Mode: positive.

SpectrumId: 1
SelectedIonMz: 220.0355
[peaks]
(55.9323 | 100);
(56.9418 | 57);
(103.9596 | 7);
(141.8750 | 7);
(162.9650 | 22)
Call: Likely inorganic or metal-containing ion. Confidence 0.65. tR 28.8 min. Energy setting: 20.

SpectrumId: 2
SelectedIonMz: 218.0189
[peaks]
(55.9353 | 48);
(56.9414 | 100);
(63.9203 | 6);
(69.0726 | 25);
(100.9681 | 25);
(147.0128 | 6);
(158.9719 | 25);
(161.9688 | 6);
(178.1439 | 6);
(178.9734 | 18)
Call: Likely inorganic or metal-containing ion. Confidence 0.65. tR 28.8 min. Energy setting: 20.

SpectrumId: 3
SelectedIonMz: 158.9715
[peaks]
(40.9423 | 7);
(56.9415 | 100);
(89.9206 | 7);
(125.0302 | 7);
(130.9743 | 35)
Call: Likely inorganic or metal-containing ion. Confidence 0.65. tR 28.7 min. Energy setting: 20.

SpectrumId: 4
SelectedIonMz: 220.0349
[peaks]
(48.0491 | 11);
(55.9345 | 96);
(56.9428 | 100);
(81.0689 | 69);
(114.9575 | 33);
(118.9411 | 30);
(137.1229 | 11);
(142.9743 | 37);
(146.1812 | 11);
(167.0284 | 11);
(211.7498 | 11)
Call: Likely inorganic or metal-containing ion. Confidence 0.65. tR 28.7 min. Energy setting: 20.

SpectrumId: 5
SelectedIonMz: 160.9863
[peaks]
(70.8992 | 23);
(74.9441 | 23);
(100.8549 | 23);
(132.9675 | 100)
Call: Likely inorganic or metal-containing ion. Confidence 0.65. tR 28.7 min. Energy setting: 20.

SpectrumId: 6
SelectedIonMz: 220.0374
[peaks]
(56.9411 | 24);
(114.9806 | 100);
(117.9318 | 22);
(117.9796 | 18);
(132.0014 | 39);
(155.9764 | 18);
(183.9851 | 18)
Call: Likely inorganic or metal-containing ion. Confidence 0.65. tR 28.7 min. Energy setting: 20.

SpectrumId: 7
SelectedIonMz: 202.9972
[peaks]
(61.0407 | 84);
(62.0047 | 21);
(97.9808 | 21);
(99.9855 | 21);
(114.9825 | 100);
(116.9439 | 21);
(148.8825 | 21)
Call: Likely inorganic or metal-containing ion. Confidence 0.65. tR 28.8 min. Energy setting: 20.

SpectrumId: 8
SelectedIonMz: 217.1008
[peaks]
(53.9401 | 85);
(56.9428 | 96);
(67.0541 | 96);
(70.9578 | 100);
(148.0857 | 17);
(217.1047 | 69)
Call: Likely inorganic or metal-containing ion. A better scan would help confirm this. Confidence 0.78. tR 28.7 min. Energy setting: 20.

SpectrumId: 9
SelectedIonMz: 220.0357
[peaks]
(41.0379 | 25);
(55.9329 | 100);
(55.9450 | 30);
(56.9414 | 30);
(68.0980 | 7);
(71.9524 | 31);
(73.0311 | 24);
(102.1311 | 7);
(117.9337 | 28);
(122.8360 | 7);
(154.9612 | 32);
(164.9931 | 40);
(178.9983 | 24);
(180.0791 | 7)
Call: Likely inorganic or metal-containing ion. A better scan would help confirm this. Confidence 0.78. tR 28.7 min. Energy setting: 20.

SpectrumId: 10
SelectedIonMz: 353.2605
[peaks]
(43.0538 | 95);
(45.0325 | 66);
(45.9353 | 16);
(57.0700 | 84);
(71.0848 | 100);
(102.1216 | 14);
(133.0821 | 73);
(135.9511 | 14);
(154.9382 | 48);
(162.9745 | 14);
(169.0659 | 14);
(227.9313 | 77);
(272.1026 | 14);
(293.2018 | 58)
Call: Fragments with one fitting formula: 71.0848 C5H11+, 57.0700 C4H9+, 45.0325 C2H5O+, 43.0538 C3H7+. Ranked ion formulas (unconfirmed): C20H37N2OS+, score 0.19. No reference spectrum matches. tR 28.7 min. Energy setting: 20.

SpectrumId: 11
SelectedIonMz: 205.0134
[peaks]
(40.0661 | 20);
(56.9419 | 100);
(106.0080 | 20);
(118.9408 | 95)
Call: Likely inorganic or metal-containing ion. Confidence 0.65. tR 28.7 min. Energy setting: 20.

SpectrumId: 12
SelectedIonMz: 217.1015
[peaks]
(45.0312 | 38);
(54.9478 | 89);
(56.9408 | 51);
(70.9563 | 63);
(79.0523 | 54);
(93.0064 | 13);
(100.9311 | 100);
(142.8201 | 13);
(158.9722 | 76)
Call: Likely inorganic or metal-containing ion. A better scan would help confirm this. Confidence 0.78. tR 28.8 min. Energy setting: 20.

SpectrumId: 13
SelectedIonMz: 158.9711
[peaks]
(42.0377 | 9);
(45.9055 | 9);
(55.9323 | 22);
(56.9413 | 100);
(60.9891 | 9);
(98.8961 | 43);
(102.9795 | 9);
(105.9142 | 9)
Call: Likely inorganic or metal-containing ion. Confidence 0.65. tR 28.7 min. Energy setting: 20.

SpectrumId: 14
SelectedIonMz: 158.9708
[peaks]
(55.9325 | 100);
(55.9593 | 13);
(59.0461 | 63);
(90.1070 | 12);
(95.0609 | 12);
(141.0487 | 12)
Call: Likely inorganic or metal-containing ion. A better scan would help confirm this. Confidence 0.77. tR 28.7 min. Energy setting: 20.

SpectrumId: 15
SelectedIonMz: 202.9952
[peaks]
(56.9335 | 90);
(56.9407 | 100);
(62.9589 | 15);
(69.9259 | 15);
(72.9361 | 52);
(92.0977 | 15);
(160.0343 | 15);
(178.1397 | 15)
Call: Likely inorganic or metal-containing ion. Confidence 0.65. tR 28.7 min. Energy setting: 20.

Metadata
Organism: Homo sapiens
Mass spectrometer: Bruker TIMS tof MS
This injection: extract: FASP filtrate; material: urine; chromatography: Reversed phase; Bruker Intensity Solo 1.8 C18-2 (2.1 × 100 mm 1.8 μm 90 Å); factor: Metabolite peak Area; sample source: Urine
Project: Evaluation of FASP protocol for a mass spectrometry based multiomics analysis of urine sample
